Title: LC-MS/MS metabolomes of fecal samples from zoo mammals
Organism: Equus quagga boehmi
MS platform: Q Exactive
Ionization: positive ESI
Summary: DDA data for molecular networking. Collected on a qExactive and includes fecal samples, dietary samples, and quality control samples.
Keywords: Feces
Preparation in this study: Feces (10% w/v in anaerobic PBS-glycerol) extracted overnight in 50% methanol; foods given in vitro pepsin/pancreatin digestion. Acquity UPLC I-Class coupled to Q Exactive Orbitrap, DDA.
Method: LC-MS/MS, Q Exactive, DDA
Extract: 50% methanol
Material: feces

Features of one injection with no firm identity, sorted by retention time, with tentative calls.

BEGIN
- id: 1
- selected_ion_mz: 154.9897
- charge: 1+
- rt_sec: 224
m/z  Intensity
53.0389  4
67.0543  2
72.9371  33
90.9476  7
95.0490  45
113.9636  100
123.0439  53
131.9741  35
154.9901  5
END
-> Reads as iron adduct ion (FeC4H7N2O+).

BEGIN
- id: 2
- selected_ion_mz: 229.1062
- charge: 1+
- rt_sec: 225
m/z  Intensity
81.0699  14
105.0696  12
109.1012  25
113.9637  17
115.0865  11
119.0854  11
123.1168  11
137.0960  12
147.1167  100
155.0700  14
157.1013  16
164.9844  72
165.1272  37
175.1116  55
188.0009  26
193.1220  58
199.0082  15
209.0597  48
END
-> Composition C11H17O5+; not identified further. A better scan would help confirm this.

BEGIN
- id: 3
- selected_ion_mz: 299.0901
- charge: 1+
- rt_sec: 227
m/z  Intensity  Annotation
69.0336  50  C4H5O+
83.0491  18  C5H7O+
85.0283  14  C4H5O2+
107.0490  66  C7H7O+
107.0855  25
111.0441  21  C6H7O2+
129.0544  25  C6H9O3+
133.0647  53  C9H9O+
135.0803  66  C9H11O+
145.0647  17  C10H9O+
161.0596  17  C10H9O2+
179.0704  14  C10H11O3+
187.0753  50  C12H11O2+
205.0861  14
239.1062  17
253.0857  16  C16H13O3+ (CH2O2 lost)
263.1063  100
281.1168  87
END
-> Best ion formula, uncertain: C17H15O5+.

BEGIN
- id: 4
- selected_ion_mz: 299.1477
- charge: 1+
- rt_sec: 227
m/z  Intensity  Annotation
69.0336  40  C4H5O+
83.0491  14  C5H7O+
85.0283  10  C4H5O2+
107.0491  67  C7H7O+
107.0855  22  C8H11+
111.0440  16  C6H7O2+
129.0545  18  C6H9O3+
133.0647  51  C9H9O+
135.0804  48  C9H11O+
145.0648  16  C10H9O+
161.0597  15  C10H9O2+
179.0704  10  C10H11O3+
187.0753  52  C12H11O2+
205.0859  14  C12H13O3+ (C3H10O3 lost)
239.1064  17
253.0855  9
263.1063  100
281.1169  83
END
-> Best ion formula, uncertain: C15H23O6+. A better scan would help confirm this.

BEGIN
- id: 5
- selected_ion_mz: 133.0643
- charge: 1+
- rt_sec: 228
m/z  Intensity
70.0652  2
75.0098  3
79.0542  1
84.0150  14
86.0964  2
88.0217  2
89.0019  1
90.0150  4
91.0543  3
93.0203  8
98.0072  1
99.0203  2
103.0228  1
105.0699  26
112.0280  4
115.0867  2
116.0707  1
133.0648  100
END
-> Composition C9H9O+; not identified further.

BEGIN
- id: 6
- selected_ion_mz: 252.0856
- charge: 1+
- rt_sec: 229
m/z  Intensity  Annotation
59.0494  5  C3H7O+
69.0699  3  C5H9+
73.0283  2  C3H5O2+
73.0649  7  C4H9O+
81.0699  2  C6H9+
93.0699  2  C7H9+
104.1069  20
105.0697  5  C8H9+
107.0491  2  C7H7O+
119.0238  2
132.1016  5
136.0615  4
138.0185  27  C6H4NO3+
156.0296  9  C6H6NO4+ (C6H8O lost)
173.0952  2
233.0927  9
233.1146  2
252.0858  100  C12H14NO5+ (precursor)
END
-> Best ion formula, uncertain: C12H14NO5+. This ion alone may not settle the call.

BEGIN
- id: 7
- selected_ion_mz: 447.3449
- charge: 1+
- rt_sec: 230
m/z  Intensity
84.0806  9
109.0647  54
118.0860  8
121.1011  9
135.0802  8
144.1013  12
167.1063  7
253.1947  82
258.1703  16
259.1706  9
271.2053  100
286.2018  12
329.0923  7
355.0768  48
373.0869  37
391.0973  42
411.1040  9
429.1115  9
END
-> Ion C28H47O4+, likely [M+H]+ of C28H46O4; structure open. Much of the strong signal is not assigned to this ion.

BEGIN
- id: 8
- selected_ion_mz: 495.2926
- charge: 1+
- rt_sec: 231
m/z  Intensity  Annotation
109.0648  12  C7H9O+
251.1797  4
269.1895  11  C19H25O+
271.2061  3
287.2002  100  C19H27O2+
301.1793  6  C19H25O3+
305.2105  5  C19H29O3+
477.2839  4  C27H41O7+ (H2O lost)
495.2890  3
END
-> Best ion formula, uncertain: C27H43O8+.

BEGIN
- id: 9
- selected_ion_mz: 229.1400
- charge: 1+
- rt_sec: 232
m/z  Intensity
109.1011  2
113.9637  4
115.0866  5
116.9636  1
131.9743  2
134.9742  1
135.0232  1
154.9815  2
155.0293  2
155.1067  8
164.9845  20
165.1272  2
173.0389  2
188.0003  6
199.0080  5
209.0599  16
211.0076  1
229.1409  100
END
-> Best ion formula, uncertain: C10H22NaO4+. This ion alone may not settle the call.

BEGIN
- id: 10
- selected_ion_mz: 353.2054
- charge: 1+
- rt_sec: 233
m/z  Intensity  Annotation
95.0855  4
110.0600  4
127.1118  5  C8H15O+
138.0913  23  C8H12NO+
140.1069  10  C8H14NO+
164.0708  3
170.1175  100  C9H16NO2+
182.0810  4  C9H12NO3+
184.0968  10  C9H14NO3+
196.0967  8  C10H14NO3+
210.1122  6  C11H16NO3+
211.0963  7  C11H15O4+
303.1704  2
335.1957  7  C18H27N2O4+ (H2O lost)
353.2070  4  C18H29N2O5+ (precursor)
END
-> Best ion formula, uncertain: C18H29N2O5+. A better scan would help confirm this.

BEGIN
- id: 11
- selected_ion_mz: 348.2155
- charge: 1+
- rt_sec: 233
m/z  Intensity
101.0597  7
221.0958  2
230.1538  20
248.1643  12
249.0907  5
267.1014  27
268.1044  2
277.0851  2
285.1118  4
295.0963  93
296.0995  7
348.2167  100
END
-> Best ion formula, uncertain: C20H30NO4+. A better scan would help confirm this.

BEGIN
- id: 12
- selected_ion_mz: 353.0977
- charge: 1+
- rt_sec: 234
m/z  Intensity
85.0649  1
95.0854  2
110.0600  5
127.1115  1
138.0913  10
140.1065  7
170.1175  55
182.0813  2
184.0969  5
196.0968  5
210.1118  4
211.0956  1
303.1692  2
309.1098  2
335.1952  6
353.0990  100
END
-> Best ion formula, uncertain: C18H18NaO6+. A better scan would help confirm this.

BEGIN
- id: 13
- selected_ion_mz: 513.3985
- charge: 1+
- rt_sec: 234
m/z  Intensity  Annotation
212.1638  4
228.1592  79  C12H22NO3+
269.2220  96  C15H29N2O2+
286.2488  4  C15H32N3O2+
302.2439  3
495.3889  6  C27H51N4O4+ (H2O lost)
496.3732  8  C27H50N3O5+ (NH3 lost)
513.4005  100  C27H53N4O5+ (precursor)
END
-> Ion C27H53N4O5+, likely [M+H]+ of C27H52N4O5; structure open. Likely class: Fatty Acyls.

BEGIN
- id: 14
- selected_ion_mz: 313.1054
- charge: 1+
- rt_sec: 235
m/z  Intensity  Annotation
207.0803  3
221.0958  11  C16H13O+ (C2H4O4 lost)
225.0903  3
249.0906  29  C17H13O2+ (CH2O2 + H2O lost)
267.1012  100  C17H15O3+ (CH2O2 lost)
277.0857  11  C18H13O3+ (2 H2O lost)
295.0960  99  C18H15O4+ (H2O lost)
END
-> Ion C18H17O5+, likely [M+H]+ of C18H16O5; structure open.

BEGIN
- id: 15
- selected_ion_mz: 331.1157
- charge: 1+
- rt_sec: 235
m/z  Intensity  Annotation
107.0491  5  C7H7O+
221.0967  12  C16H13O+
225.0905  5  C15H13O2+
249.0910  28  C17H13O2+ (CH6O4 lost)
267.1013  100  C17H15O3+ (CH2O2 + H2O lost)
277.0853  9  C18H13O3+ (3 H2O lost)
295.0961  95  C18H15O4+ (2 H2O lost)
END
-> Ion C18H19O6+, likely [M+H]+ of C18H18O6; structure open.
Ranked candidates for C18H18O6 [M+H]+: O=C(O)CCc1ccc(O)c(-c2cc(CCC(=O)O)ccc2O)c1, p=26%; O=C(O)CCc1ccc(Oc2cc(CCC(=O)O)ccc2O)cc1, p=8%; none of these, p=66%
